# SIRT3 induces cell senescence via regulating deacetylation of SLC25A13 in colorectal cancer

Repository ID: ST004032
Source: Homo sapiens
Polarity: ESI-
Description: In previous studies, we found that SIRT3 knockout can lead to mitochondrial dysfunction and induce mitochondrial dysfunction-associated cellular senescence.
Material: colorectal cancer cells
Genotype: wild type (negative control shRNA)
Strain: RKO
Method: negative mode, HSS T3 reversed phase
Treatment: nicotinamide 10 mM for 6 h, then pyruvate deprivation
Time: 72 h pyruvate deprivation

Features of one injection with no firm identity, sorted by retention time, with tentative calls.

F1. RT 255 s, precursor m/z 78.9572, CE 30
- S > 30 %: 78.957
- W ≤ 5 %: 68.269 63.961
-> Reads as inorganic or metal-containing ion. This scan alone may not settle the call. Confidence 0.78.

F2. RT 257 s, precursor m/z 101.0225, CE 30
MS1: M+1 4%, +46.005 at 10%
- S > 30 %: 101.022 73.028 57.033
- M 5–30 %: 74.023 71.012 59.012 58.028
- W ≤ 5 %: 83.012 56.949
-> Precursor loses CO to 73.028, CH2O to 71.012, C2H2O to 59.012, CO2 to 57.033.

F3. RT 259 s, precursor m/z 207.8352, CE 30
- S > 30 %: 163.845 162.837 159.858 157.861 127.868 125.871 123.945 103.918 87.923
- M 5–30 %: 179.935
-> Reads as inorganic or metal-containing ion. Confidence 0.80. The spectrum may be mixed.

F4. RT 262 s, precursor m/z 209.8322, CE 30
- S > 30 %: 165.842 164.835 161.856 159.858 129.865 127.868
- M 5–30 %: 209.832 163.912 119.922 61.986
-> Reads as inorganic or metal-containing ion. Confidence 0.80.

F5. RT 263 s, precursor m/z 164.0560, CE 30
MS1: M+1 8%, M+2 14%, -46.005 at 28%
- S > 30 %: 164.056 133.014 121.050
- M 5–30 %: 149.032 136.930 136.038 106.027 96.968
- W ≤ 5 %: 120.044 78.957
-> Precursor loses CH5N to 133.014, HNCO to 121.050.

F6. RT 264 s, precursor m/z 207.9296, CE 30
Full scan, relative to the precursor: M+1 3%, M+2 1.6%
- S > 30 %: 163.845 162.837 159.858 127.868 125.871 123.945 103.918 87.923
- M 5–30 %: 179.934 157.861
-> Reads as inorganic or metal-containing ion. Confidence 0.80.

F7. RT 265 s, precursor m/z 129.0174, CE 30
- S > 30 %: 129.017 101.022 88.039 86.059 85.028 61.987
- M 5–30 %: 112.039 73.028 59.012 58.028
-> Precursor loses CO to 101.022, CO2 to 85.028. The spectrum may be mixed.

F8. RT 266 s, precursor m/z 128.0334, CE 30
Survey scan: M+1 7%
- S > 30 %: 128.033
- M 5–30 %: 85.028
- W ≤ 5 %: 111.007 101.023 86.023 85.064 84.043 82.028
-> Precursor loses HCN to 101.023, HNCO to 85.028, CH2O2 to 82.028.

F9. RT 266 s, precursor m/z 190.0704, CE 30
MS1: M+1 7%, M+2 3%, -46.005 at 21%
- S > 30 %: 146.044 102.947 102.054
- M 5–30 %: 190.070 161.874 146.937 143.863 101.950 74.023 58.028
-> Tentative composition C7H12NO5-.

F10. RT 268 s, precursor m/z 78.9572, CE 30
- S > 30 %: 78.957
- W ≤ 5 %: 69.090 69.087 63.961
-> Reads as inorganic or metal-containing ion. This scan alone may not settle the call. Confidence 0.78.

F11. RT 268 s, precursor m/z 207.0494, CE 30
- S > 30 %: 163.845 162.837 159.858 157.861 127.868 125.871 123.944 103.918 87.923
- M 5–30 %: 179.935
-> Reads as inorganic or metal-containing ion. Confidence 0.80. The spectrum may be mixed.

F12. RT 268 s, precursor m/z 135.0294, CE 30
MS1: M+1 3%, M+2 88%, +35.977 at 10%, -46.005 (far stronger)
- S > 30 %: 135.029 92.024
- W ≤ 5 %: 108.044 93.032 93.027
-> Tentative composition C4H7O5-. This ion alone may not settle the call.

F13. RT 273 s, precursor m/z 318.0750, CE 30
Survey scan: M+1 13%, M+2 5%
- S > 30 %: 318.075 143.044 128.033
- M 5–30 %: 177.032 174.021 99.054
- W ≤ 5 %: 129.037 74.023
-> No confident match or formula.

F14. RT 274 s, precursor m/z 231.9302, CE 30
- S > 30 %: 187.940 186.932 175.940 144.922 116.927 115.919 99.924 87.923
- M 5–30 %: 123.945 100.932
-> Reads as inorganic or metal-containing ion. Confidence 0.80.

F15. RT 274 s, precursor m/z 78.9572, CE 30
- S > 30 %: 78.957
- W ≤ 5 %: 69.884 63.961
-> Reads as inorganic or metal-containing ion. This scan alone may not settle the call. Confidence 0.78.

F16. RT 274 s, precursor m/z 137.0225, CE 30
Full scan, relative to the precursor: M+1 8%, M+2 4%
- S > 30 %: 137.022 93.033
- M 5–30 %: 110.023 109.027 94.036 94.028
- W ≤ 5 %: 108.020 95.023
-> Precursor loses CO to 109.027, CO2 to 93.033.

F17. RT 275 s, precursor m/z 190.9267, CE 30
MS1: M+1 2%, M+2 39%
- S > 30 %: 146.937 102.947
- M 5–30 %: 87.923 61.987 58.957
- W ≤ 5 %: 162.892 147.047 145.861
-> Reads as inorganic or metal-containing ion. Confidence 0.80.

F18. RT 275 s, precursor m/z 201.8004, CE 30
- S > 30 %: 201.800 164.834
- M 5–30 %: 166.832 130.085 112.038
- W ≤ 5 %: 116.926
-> Reads as inorganic or metal-containing ion. Confidence 0.80.

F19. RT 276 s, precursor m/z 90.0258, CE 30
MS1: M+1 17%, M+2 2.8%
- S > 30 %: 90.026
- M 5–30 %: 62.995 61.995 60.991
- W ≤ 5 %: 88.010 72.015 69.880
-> Precursor loses H2O to 72.015, C2H4 to 61.995.

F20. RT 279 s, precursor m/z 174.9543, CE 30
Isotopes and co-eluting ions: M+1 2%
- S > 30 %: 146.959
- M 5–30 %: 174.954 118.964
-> Reads as calcium adduct ion (CaC3H3O6-). Confidence 0.89.

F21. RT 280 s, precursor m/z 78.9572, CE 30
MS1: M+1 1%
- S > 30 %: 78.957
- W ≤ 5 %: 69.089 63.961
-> Reads as inorganic or metal-containing ion. This scan alone may not settle the call. Confidence 0.78.

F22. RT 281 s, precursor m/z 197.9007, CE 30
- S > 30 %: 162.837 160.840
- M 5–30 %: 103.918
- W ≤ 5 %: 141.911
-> Reads as inorganic or metal-containing ion. Confidence 0.80. The spectrum may be mixed.

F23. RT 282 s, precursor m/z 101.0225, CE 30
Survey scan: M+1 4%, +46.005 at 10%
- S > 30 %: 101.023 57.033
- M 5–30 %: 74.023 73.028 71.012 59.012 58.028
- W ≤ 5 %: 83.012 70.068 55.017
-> Precursor loses CO to 73.028, C2H2O to 59.012, CO2 to 57.033.

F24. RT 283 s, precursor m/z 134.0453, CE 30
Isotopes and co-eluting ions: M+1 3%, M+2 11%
- S > 30 %: 134.045 [C4H8NO4- precursor]
- M 5–30 %: 107.034 [C3H7O4- (HCN lost)] 92.024
-> Tentative composition C4H8NO4-. This scan alone may not settle the call. Confidence 0.89.

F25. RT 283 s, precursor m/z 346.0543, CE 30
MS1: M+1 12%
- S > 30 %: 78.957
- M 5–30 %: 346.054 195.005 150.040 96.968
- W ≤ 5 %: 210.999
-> The ion is C10H13N5O7P-. Much of the strong signal is not assigned to this ion.

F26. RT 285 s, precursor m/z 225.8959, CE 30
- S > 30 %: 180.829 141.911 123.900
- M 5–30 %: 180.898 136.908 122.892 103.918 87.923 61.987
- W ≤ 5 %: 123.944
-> Reads as inorganic or metal-containing ion. Confidence 0.80.

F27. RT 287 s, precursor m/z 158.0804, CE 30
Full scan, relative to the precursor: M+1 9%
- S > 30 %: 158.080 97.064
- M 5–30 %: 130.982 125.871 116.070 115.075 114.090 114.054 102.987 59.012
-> Precursor loses C2H2O to 116.070, HNCO to 115.075, CO2 to 114.090.

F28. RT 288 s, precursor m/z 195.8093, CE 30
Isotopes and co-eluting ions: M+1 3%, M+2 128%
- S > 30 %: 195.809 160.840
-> Reads as inorganic or metal-containing ion. Confidence 0.80.

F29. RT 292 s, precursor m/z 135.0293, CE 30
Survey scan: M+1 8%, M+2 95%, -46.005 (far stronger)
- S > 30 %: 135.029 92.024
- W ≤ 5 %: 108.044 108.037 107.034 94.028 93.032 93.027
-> Tentative composition C4H7O5-. This ion alone may not settle the call.

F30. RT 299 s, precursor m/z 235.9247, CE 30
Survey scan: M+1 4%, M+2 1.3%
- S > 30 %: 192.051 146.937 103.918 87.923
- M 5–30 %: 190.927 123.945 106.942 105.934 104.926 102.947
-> Reads as inorganic or metal-containing ion. Confidence 0.80.

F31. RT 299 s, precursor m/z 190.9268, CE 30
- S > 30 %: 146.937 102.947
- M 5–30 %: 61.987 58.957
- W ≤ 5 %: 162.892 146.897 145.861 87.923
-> Reads as inorganic or metal-containing ion. Confidence 0.80.

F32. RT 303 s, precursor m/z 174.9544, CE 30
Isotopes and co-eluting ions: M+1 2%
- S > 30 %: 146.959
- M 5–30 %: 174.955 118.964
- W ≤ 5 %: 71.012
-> Reads as inorganic or metal-containing ion. Confidence 0.80.

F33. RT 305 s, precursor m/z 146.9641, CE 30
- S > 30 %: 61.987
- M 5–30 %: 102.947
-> Reads as inorganic or metal-containing ion. This scan alone may not settle the call. Confidence 0.78.

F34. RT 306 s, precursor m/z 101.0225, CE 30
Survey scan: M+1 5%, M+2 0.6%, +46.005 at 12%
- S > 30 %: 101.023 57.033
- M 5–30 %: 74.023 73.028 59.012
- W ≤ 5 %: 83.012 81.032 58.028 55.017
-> Precursor loses CO to 73.028, C2H2O to 59.012, CO2 to 57.033.
